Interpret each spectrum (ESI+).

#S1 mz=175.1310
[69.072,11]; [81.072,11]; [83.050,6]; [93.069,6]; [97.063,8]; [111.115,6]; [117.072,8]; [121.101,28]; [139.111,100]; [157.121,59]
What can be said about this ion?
Ion C9H19O3+, likely [M+H]+ of C9H18O3; structure open. Observed at 13.5 min.
Peak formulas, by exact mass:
  81.072: C6H9+
  83.050: C5H7O+
  93.069: C7H9+
  97.063: C6H9O+
  121.101: C9H13+
  139.111: C9H15O+
  157.121: C9H17O2+

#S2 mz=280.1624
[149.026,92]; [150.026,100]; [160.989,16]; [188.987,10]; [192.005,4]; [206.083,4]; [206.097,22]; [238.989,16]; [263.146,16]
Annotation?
Composition C16H23O4+; not identified further. The selected precursor is its M+1 isotope peak. Observed at 13.5 min.

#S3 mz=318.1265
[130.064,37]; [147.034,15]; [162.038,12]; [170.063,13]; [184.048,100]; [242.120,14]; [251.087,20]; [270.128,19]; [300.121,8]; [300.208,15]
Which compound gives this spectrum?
Tentative composition C16H18N3O4+. The selected precursor is its M+2 isotope peak. Observed at 13.5 min.

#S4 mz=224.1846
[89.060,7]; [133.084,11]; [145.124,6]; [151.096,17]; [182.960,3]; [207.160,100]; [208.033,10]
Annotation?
Tentative composition C10H26NO4+. Another ion of the same compound would help confirm this. Observed at 13.6 min.
Peak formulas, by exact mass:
  89.060: C4H9O2+
  145.124: C8H17O2+
  151.096: C6H15O4+
  207.160: C10H23O4+

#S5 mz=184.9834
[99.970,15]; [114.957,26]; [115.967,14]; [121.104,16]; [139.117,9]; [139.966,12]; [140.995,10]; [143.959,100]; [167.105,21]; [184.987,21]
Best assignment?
Reads as inorganic or metal-containing ion. Observed at 13.6 min.

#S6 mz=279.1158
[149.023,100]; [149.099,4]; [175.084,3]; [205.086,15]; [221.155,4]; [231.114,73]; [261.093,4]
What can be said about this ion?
Ion C14H19N2O2S+, likely [M+H]+ of C14H18N2O2S; structure open. Observed at 13.6 min.

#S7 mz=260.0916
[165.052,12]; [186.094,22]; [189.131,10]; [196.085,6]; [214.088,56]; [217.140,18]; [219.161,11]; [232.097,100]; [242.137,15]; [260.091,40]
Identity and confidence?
Ion C14H14NO4+, likely [M+H]+ of C14H13NO4; structure open. Observed at 13.7 min.
Peak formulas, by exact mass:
  186.094: C12H12NO+
  214.088: C13H12NO2+
  232.097: C13H14NO3+
  260.091: precursor

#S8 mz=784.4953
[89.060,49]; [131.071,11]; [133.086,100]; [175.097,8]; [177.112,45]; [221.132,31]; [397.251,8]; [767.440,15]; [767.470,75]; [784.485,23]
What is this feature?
[M+NH4]+ of C34H70O18, probably HO-PEG17-OH, OCCOCCOCCOCCOCCOCCOCCOCCOCCOCCOCCOCCOCCOCCOCCOCCOCCO. Observed at 13.7 min.
Peak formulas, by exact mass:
  89.060: C4H9O2+ (piece *CCOCCO)
  131.071: C6H11O3+
  133.086: C6H13O3+ (piece *CCOCCOCCO)
  175.097: C8H15O4+
  177.112: C8H17O4+ (piece *CCOCCOCCOCCO)
  221.132: C17H17+
  397.251: C29H33O+
  767.470: C34H71O18+
  784.485: precursor
Chance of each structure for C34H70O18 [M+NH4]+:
  HO-PEG17-OH, OCCOCCOCCOCCOCCOCCOCCOCCOCCOCCOCCOCCOCCOCCOCCOCCOCCO (78%)
  other (22%)

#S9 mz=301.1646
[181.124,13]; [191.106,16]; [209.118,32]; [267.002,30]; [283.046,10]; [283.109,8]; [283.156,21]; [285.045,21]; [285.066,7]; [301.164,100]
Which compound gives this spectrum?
Tentative composition C15H25O6+. Observed at 13.7 min.

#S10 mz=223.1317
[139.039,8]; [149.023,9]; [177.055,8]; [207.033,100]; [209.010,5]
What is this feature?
Ion C13H19O3+, likely [M+H]+ of C13H18O3; structure open. Much of the strong signal is not assigned to this ion. Observed at 13.7 min.

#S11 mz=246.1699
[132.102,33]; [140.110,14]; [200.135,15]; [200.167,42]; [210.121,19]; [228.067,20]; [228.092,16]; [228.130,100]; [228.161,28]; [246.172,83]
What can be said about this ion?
Tentative composition C12H24NO4+. Observed at 13.7 min.

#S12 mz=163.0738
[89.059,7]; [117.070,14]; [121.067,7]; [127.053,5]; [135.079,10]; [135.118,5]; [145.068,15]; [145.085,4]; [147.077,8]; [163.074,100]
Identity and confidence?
Tentative composition C10H11O2+. Observed at 13.7 min.

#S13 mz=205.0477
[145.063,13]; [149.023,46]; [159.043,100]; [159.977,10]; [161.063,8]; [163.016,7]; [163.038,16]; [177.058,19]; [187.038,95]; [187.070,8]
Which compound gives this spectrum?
Tentative composition C11H9O4+. Observed at 13.8 min.
Peak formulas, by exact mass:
  149.023: C8H5O3+
  159.043: C10H7O2+
  163.038: C9H7O3+
  187.038: C11H7O3+
Chance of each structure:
  8-Acetyl-7-hydroxycoumarin, CC(=O)c1c(O)ccc2ccc(=O)oc12 as [M+H]+ (4%)
  2-Succinylbenzoate, O=C(O)CCC(=O)c1ccccc1C(=O)O as [M+H-H2O]+ (3%)
  Droserone, CC1=C(O)c2cccc(O)c2C(=O)C1=O as [M+H]+ (3%)
  other (90%)

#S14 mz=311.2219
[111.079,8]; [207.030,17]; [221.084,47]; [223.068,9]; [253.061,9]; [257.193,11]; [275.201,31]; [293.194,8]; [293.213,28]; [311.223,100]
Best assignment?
Tentative composition C18H31O4+. Observed at 14.0 min.

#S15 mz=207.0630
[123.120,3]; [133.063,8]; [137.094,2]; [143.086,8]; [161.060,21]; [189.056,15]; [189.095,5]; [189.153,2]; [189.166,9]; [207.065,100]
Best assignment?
Tentative composition C11H11O4+. Observed at 14.1 min.
Peak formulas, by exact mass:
  133.063: C9H9O+
  161.060: C10H9O2+
  189.056: C11H9O3+
  207.065: precursor

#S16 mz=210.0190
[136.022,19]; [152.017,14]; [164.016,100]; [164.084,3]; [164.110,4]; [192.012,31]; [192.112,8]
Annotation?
Ion C9H8NO3S+, likely [M+H]+ of C9H7NO3S; structure open. Observed at 14.1 min.
Peak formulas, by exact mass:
  136.022: C7H6NS+
  152.017: C7H6NOS+
  164.016: C8H6NOS+
  192.012: C9H6NO2S+

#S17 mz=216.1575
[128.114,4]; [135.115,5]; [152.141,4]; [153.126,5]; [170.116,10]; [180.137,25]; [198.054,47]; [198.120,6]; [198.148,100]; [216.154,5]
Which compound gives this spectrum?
Tentative composition C11H22NO3+. Observed at 14.1 min.
Peak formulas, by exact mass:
  153.126: C10H17O+
  170.116: C9H16NO2+
  180.137: C11H18NO+
  198.148: C11H20NO2+

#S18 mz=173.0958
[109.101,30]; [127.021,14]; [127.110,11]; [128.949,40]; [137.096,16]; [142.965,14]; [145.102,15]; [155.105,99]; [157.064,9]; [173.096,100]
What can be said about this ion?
Tentative composition C12H13O+. Another ion of the same compound would help confirm this. Observed at 14.1 min.

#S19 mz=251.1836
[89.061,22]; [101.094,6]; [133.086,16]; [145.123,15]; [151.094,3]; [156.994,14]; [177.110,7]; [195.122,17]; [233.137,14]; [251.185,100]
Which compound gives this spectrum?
Tentatively Tetraethyleneglycol monobutyl ether, CCCCOCCOCCOCCOCCO (C12H26O5, [M+H]+). Likely class: Organooxygen compounds. Observed at 14.1 min.
Peak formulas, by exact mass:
  89.061: C4H9O2+
  133.086: C6H13O3+
  145.123: C8H17O2+
  177.110: C8H17O4+
  195.122: C8H19O5+
  251.185: precursor
Chance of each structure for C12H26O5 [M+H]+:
  Tetraethyleneglycol monobutyl ether, CCCCOCCOCCOCCOCCO (66%)
  other (34%)

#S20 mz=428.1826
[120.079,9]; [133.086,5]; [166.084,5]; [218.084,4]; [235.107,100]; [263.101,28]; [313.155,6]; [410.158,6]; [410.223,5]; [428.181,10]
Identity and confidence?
[M+H]+ of C22H25N3O6; a weak lead is Asp-Phe-Phe, NC(CC(=O)O)C(=O)NC(Cc1ccccc1)C(=O)NC(Cc1ccccc1)C(=O)O or something close to it. This scan alone may not settle the call. Observed at 14.2 min.
Peak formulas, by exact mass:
  235.107: C12H15N2O3+
  263.101: C13H15N2O4+
  313.155: C18H21N2O3+
  428.181: precursor
Chance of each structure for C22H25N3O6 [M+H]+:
  Asp-Phe-Phe, NC(CC(=O)O)C(=O)NC(Cc1ccccc1)C(=O)NC(Cc1ccccc1)C(=O)O (66%)
  other (34%)

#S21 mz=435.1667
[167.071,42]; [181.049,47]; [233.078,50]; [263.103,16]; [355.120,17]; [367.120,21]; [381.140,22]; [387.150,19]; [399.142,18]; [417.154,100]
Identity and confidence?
Tentatively Ciwujiatone, COc1cc(C(=O)C2COC(c3cc(OC)c(O)c(OC)c3)C2CO)cc(OC)c1O (C22H26O9, [M+H]+). Likely class: Furanoid lignans. Observed at 14.2 min.
Peak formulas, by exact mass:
  167.071: C9H11O3+
  181.049: C9H9O4+
  355.120: C20H19O6+
  367.120: C21H19O6+
  399.142: C22H23O7+
  417.154: C22H25O8+
Chance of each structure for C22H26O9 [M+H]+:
  Ciwujiatone, COc1cc(C(=O)C2COC(c3cc(OC)c(O)c(OC)c3)C2CO)cc(OC)c1O (57%)
  other (43%)

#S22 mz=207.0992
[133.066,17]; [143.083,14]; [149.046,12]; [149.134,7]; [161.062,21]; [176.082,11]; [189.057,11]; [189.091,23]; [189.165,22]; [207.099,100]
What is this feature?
Composition C10H16NaO3+; not identified further. Another ion of the same compound would help confirm this. Observed at 14.3 min.

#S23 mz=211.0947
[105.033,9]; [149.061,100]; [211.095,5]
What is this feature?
[M+H]+ of C11H14O4, probably 2-(2-Hydroxyethoxy)ethyl benzoate, O=C(OCCOCCO)c1ccccc1. Observed at 14.3 min.
Peak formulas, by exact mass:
  105.033: C7H5O+ benzoyl
  149.061: C9H9O2+ (piece *CCOC(=O)c1ccccc1)
  211.095: precursor
Chance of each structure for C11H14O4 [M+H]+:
  2-(2-Hydroxyethoxy)ethyl benzoate, O=C(OCCOCCO)c1ccccc1 (70%)
  other (30%)

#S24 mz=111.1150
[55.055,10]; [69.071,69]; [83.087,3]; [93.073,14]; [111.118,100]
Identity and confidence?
Tentative composition C8H15+. Observed at 14.4 min.
Peak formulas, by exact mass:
  55.055: C4H7+
  69.071: C5H9+
  83.087: C6H11+
  111.118: precursor

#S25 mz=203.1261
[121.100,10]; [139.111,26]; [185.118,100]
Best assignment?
[M+H]+ of C10H18O4; a weak lead is Sebacic acid, O=C(O)CCCCCCCCC(=O)O or something close to it. Likely class: Fatty Acyls. Observed at 14.5 min.
Peak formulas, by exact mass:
  121.100: C9H13+
  139.111: C9H15O+
  185.118: C10H17O3+
Chance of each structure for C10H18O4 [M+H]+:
  Sebacic acid, O=C(O)CCCCCCCCC(=O)O (44%)
  other (56%)

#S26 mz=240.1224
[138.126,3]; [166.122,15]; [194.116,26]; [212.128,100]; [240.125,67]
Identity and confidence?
Tentative composition C12H18NO4+. Observed at 14.5 min.
Peak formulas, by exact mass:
  166.122: C10H16NO+
  194.116: C11H16NO2+
  212.128: C11H18NO3+
  240.125: precursor
Chance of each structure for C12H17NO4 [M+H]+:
  CC12CCC(C(=O)N(CC(=O)O)C1=O)C2(C)C (6%)
  CC1(C(=O)O)CC2(C)CC(C)(C1)C(=O)NC2=O (4%)
  CN1C(=O)C2(C)CCC(C(=O)O)(C1=O)C2(C)C (4%)
  other (86%)

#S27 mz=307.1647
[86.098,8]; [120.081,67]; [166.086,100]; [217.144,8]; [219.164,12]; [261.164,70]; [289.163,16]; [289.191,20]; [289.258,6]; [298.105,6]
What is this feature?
Tentative composition C16H23N2O4+. Observed at 14.5 min.
Peak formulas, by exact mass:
  86.098: C5H12N+
  120.081: C8H10N+
  166.086: C9H12NO2+

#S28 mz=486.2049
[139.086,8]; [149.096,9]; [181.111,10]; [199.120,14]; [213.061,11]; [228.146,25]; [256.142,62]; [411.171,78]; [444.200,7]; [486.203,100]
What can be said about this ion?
Ion C20H32N5O7S+, likely [M+H]+ of C20H31N5O7S; structure open. Observed at 14.5 min.
Peak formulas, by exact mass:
  139.086: C7H11N2O+
  149.096: C10H13O+
  181.111: C5H17N4OS+
  199.120: C8H15N4O2+
  213.061: C7H9N4O4+
  228.146: C9H18N5O2+
  411.171: C18H27N4O5S+
  486.203: precursor
Chance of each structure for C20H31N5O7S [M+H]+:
  COc1cc(C)c(S(=O)(=O)NC(N)=NCCCC(NC(C)=O)C(=O)NCC(=O)O)c(C)c1C (in silico) (15%)
  other (85%)

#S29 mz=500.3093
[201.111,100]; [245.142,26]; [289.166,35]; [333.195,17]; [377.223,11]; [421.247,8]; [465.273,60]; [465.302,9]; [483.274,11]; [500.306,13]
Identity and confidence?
Tentative composition C22H46NO11+. Observed at 14.6 min.
Peak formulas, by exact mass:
  201.111: C10H17O4+
  421.247: C20H37O9+
  465.273: C22H41O10+
  500.306: precursor

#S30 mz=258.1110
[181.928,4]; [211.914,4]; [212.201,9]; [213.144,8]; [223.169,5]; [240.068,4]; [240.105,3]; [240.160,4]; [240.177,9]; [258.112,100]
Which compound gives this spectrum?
Tentative composition C13H17NNaO3+. Another ion of the same compound would help confirm this. Observed at 14.6 min.

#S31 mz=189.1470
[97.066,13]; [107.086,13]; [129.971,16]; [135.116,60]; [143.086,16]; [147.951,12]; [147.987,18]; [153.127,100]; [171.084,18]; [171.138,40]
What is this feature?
Tentative composition C10H21O3+. Observed at 14.7 min.
Peak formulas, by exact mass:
  97.066: C6H9O+
  107.086: C8H11+
  135.116: C10H15+
  153.127: C10H17O+
  171.138: C10H19O2+

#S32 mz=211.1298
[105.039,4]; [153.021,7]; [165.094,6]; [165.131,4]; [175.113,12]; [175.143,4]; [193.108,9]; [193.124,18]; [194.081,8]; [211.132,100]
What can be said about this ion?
Tentative composition C10H20NaO3+. Another ion of the same compound would help confirm this. Observed at 14.7 min.

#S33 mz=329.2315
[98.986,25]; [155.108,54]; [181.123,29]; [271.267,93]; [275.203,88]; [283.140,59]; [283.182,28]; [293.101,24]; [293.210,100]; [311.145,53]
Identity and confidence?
Tentative composition C18H33O5+. Observed at 14.7 min.

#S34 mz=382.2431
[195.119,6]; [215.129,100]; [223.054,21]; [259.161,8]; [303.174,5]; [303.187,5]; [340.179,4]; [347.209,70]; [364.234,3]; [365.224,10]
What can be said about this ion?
Composition C17H36NO8+; not identified further. Another ion of the same compound would help confirm this. Much of the strong signal is not assigned to this ion. Observed at 14.8 min.

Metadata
Species: Aspergillus sydowii
Acquired on: TripleTOF 5600
Treatment: 5.13 M NaCl
Time: 4 days
Method: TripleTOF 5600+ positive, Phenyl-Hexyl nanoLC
Material: culture supernatant
Strain: EXF-12860
Project: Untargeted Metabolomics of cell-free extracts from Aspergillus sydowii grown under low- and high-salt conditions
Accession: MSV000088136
